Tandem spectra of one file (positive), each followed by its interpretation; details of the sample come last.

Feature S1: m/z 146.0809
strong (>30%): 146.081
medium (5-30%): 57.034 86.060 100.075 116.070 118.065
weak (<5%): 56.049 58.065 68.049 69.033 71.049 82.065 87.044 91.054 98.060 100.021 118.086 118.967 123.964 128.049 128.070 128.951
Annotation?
C6H12NO3+; most likely C6H11NO3 as [M+H]+. No structure assigned. Elutes at 107 s.
Peak formulas, by exact mass: 56.049 C3H6N+ (loss of C3H6O3) | 57.034 C3H5O+ (loss of C3H7NO2) | 58.065 C3H8N+ (loss of C3H4O3) | 68.049 C4H6N+ (loss of C2H6O3) | 69.033 C4H5O+ (loss of C2H7NO2) | 71.049 C4H7O+ (loss of C2H5NO2) | 82.065 C5H8N+ (loss of CH2O2 + H2O) | 86.060 C4H8NO+ (loss of C2H4O2) | 87.044 C4H7O2+ (loss of C2H5NO) | 98.060 C5H8NO+ (loss of CH4O2) | 100.075 C5H10NO+ (loss of CH2O2) | 116.070 C5H10NO2+ (loss of CH2O) | 118.086 C5H12NO2+ (loss of CO) | 128.070 C6H10NO2+ (loss of H2O) | 146.081 precursor

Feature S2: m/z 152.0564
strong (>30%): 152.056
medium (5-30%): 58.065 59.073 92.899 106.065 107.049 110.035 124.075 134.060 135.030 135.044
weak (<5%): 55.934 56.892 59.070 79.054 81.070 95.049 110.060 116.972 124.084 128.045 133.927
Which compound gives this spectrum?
The ion is C5H6N5O+. Elutes at 152 s.

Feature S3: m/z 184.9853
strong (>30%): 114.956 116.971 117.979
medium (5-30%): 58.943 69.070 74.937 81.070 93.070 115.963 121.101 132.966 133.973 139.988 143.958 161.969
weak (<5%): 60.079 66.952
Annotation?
Reads as inorganic or metal-containing ion. Elutes at 264 s.

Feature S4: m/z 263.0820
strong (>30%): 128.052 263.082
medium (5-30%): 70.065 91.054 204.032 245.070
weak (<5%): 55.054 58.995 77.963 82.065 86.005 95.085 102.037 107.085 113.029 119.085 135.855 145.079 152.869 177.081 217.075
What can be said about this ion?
C13H12FN2O3+; most likely C13H11FN2O3 as [M+H]+. No structure assigned. A better scan would help confirm this. Elutes at 267 s.
Peak formulas, by exact mass: 55.054 C4H7+ | 70.065 C4H8N+ | 82.065 C5H8N+ | 91.054 C7H7+ | 119.085 C9H11+ | 177.081 C10H10FN2+ (loss of C3H2O3) | 204.032 C10H5FN2O2+• | 245.070 C13H10FN2O2+ (loss of H2O) | 263.082 precursor
Chance of each structure for C13H11FN2O3 [M+H]+: Nc1cc2c(cc1F)c(=O)c(C(=O)O)cn2C1CC1 (0.28) | something else (0.72)

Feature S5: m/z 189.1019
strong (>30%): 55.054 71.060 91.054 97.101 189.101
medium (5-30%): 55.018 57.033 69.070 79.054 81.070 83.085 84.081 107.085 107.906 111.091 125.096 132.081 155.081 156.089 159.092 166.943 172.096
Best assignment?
C11H13N2O+; most likely C11H12N2O as [M+H]+. No structure assigned. Elutes at 159 s.
Peak formulas, by exact mass: 55.018 C3H3O+ | 55.054 C4H7+ | 57.033 C3H5O+ | 69.070 C5H9+ | 71.060 C3H7N2+ | 79.054 C6H7+ | 81.070 C6H9+ | 84.081 C5H10N+ | 91.054 C7H7+ (loss of C4H6N2O) | 107.085 C8H11+ (loss of C3H2N2O) | 132.081 C9H10N+ (loss of C2H3NO) | 159.092 C10H11N2+ (loss of CH2O) | 189.101 precursor

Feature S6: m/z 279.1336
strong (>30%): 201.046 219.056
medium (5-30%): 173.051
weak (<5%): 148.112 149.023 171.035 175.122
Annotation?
Best ion formula, uncertain: C14H19N2O4+. Elutes at 225 s.

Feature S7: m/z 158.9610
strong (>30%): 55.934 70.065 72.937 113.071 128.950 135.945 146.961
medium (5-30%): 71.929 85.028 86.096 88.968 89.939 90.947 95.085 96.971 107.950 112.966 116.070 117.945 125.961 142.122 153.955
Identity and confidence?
Reads as inorganic or metal-containing ion. Elutes at 72 s.

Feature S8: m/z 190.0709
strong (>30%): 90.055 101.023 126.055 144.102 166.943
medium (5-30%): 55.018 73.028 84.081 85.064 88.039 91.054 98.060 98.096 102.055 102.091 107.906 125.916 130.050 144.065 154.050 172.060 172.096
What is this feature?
[M+H]+ of C7H11NO5; best candidate, uncertain: 4-(1-carboxyethylamino)-4-oxobutanoic acid, CC(NC(=O)CCC(=O)O)C(=O)O. Elutes at 66 s.
Peak formulas, by exact mass: 55.018 C3H3O+ | 73.028 C3H5O2+ | 84.081 C5H10N+ | 85.064 C5H9O+ | 88.039 C3H6NO2+ | 90.055 C3H8NO2+ | 98.060 C5H8NO+ (loss of C2H4O4) | 101.023 C4H5O3+ (loss of C3H7NO2) | 102.055 C4H8NO2+ (loss of C3H4O3) | 102.091 C5H12NO+ (loss of C2O4) | 126.055 C6H8NO2+ (loss of CH2O2 + H2O) | 130.050 C5H8NO3+ (loss of C2H4O2) | 144.065 C6H10NO3+ (loss of CH2O2) | 154.050 C7H8NO3+ (loss of 2 H2O) | 172.060 C7H10NO4+ (loss of H2O)
Chance of each structure for C7H11NO5 [M+H]+: 4-(1-carboxyethylamino)-4-oxobutanoic acid, CC(NC(=O)CCC(=O)O)C(=O)O (0.65) | something else (0.35)

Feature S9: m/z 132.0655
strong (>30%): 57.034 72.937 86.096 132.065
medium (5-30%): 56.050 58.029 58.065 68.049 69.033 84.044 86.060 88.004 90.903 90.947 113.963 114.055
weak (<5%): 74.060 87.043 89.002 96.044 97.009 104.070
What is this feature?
C5H10NO3+; most likely C5H9NO3 as [M+H]+. No structure assigned. Elutes at 182 s.

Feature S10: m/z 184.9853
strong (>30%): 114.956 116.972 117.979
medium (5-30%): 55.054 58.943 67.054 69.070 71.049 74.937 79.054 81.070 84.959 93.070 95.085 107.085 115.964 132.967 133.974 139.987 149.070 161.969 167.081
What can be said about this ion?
Reads as inorganic or metal-containing ion. Elutes at 81 s.

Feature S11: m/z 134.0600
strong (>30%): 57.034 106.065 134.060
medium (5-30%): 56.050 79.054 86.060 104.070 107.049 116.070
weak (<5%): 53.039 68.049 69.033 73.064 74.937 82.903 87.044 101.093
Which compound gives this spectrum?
C8H8NO+; most likely C8H7NO as [M+H]+. No structure assigned. Class: Indoles and derivatives. Elutes at 198 s.
Peak formulas, by exact mass: 53.039 C4H5+ (loss of C4H3NO) | 57.034 C3H5O+ (loss of C5H3N) | 68.049 C4H6N+ (loss of C4H2O) | 69.033 C4H5O+ (loss of C4H3N) | 79.054 C6H7+ (loss of C2HNO) | 106.065 C7H8N+ (loss of CO) | 107.049 C7H7O+ (loss of HCN) | 134.060 precursor
Chance of each structure for C8H7NO [M+H]+: 5-hydroxyindole, Oc1ccc2[nH]ccc2c1 (0.03) | 4-Hydroxyindole, Oc1cccc2[nH]ccc12 (0.03) | 6-Hydroxyindole, Oc1ccc2cc[nH]c2c1 (0.03) | 2-Oxindole, O=C1Cc2ccccc2N1 (0.03) | Mandelonitrile, N#CC(O)c1ccccc1 (0.03) | something else (0.85)

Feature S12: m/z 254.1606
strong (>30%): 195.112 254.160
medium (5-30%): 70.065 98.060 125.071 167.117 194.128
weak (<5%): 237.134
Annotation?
Tentatively Verpacamide A, NC(N)=NCCCC1NC(=O)C2CCCN2C1=O or a related isomer (C11H19N5O2, [M+H]+). Class: Carboxylic acids and derivatives. Elutes at 69 s.
Peak formulas, by exact mass: 70.065 C4H8N+ | 98.060 C5H8NO+ | 125.071 C6H9N2O+ | 167.117 C9H15N2O+ (loss of C2H5N3O) | 194.128 C10H16N3O+ (loss of CH4N2O) | 195.112 C10H15N2O2+ (loss of CH5N3) | 254.160 precursor
Chance of each structure for C11H19N5O2 [M+H]+: Verpacamide A, NC(N)=NCCCC1NC(=O)C2CCCN2C1=O (0.60) | something else (0.40)

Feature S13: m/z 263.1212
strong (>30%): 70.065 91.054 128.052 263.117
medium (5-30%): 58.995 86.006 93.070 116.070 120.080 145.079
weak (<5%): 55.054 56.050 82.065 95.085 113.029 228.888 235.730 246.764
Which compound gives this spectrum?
C14H19N2OS+; most likely C14H18N2OS as [M+H]+. No structure assigned. Class: Benzene and substituted derivatives. Elutes at 219 s.
Peak formulas, by exact mass: 58.995 C2H3S+ | 70.065 C4H8N+ | 82.065 C5H8N+ | 86.006 C3H4NS+ | 91.054 C7H7+ | 93.070 C7H9+ | 120.080 C8H10N+ | 128.052 C6H10NS+ | 145.079 C6H13N2S+
Chance of each structure for C14H18N2OS [M+H]+: 2-phenyl-N-(piperidine-1-carbothioyl)acetamide, O=C(Cc1ccccc1)NC(=S)N1CCCCC1 (0.06) | CC(C)C1=NC(NC(=O)Cc2ccccc2)CS1 (in silico) (0.04) | something else (0.90)

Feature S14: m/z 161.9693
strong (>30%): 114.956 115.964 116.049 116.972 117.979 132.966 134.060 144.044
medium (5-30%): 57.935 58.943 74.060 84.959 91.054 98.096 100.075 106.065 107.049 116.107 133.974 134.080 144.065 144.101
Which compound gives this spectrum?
Reads as inorganic or metal-containing ion. A better scan would help confirm this. Elutes at 81 s.

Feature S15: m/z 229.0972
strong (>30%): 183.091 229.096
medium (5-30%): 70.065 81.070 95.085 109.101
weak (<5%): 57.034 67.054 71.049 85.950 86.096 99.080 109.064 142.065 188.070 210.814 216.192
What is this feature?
Best ion formula, uncertain: C13H13N2O2+. Elutes at 214 s.
Peak formulas, by exact mass: 67.054 C5H7+ | 70.065 C4H8N+ | 81.070 C6H9+ | 183.091 C12H11N2+ (loss of CH2O2) | 229.096 precursor
Chance of each structure for C13H12N2O2 [M+H]+: CC1=NC(C(=O)O)Cc2c1[nH]c1ccccc21 (0.32) | something else (0.68)

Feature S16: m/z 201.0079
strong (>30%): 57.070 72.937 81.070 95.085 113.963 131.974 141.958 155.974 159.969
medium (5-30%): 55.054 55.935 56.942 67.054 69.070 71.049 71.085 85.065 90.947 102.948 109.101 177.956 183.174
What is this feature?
Reads as inorganic or metal-containing ion. Elutes at 88 s.

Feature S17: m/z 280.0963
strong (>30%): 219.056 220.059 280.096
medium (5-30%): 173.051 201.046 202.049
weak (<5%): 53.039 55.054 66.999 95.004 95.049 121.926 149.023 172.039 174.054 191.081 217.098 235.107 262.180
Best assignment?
Reads as calcium adduct ion (CaC11H18N3O3+). Elutes at 255 s.

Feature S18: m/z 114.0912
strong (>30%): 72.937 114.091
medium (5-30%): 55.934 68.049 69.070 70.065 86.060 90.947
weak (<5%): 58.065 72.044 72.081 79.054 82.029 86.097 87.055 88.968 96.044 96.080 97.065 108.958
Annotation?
C6H12NO+; most likely C6H11NO as [M+H]+. No structure assigned. Elutes at 117 s.

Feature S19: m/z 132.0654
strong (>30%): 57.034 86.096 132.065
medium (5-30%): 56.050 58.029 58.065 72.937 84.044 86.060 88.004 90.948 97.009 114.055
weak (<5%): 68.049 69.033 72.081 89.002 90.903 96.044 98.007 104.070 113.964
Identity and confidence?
The ion is C5H10NO3+. May be an in-source fragment. Elutes at 231 s.
Peak formulas, by exact mass: 56.050 C3H6N+ (loss of C2H4O3) | 57.034 C3H5O+ (loss of C2H5NO2) | 58.029 C2H4NO+ (loss of C3H6O2) | 58.065 C3H8N+ (loss of C2H2O3) | 68.049 C4H6N+ (loss of CH2O2 + H2O) | 69.033 C4H5O+ (loss of CH5NO2) | 84.044 C4H6NO+ (loss of CH4O2) | 86.060 C4H8NO+ (loss of CH2O2) | 96.044 C5H6NO+ (loss of 2 H2O) | 104.070 C4H10NO2+ (loss of CO) | 114.055 C5H8NO2+ (loss of H2O) | 132.065 precursor

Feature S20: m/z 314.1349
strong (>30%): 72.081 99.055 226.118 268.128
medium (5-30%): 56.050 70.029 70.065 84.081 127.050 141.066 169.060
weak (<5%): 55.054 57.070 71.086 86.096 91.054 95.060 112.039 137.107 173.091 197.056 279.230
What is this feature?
Neutral losses: CH2O2 to 268.128. Candidate ion formulas, none certain: C13H20N3O6+ (score 0.60, explains 97%). If right, neutral C13H19N3O6, [M+H]+. Assuming C13H20N3O6+: assigned ions: 268.128 C12H18N3O4+, 226.118 C10H16N3O3+, 197.056 C8H9N2O4+, 169.060 C7H9N2O3+, 141.066 C6H9N2O2+, 127.050 C5H7N2O2+, 112.039 C5H6NO2+, 99.055 C4H7N2O+, 91.054 C7H7+, 86.096 C5H12N+, 84.081 C5H10N+, 72.081 C4H10N+, 70.065 C4H8N+, 70.029 C3H4NO+, 56.050 C3H6N+, 55.054 C4H7+. Elutes at 212 s.

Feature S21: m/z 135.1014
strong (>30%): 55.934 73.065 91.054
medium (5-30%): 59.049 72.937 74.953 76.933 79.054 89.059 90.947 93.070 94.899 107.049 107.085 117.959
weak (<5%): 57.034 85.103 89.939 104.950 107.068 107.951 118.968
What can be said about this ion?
The ion is C6H15O3+. Much of the strong signal is not assigned to this ion. Elutes at 80 s.

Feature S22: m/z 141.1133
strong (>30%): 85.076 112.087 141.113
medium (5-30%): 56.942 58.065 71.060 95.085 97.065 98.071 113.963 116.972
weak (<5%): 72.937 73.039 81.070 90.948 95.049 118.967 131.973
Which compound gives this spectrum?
[M+H]+ of C6H12N4, probably Methenamine, C1N2CN3CN1CN(C2)C3. Elutes at 240 s.
Peak formulas, by exact mass: 58.065 C3H8N+ (loss of C3H5N3) | 71.060 C3H7N2+ (loss of C3H6N2) | 85.076 C4H9N2+ (loss of C2H4N2) | 98.071 C4H8N3+ (loss of C2H5N) | 112.087 C5H10N3+ (loss of CH3N) | 141.113 precursor
Chance of each structure for C6H12N4 [M+H]+: Methenamine, C1N2CN3CN1CN(C2)C3 (0.86) | something else (0.14)

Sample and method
Organism or sample type: Mus musculus
Acquired on: Q Exactive
Material: feces
Strain: C57BL/6J
Method: Q Exactive
Data set: Hyperglycemic Gut Antibiotic Resilience
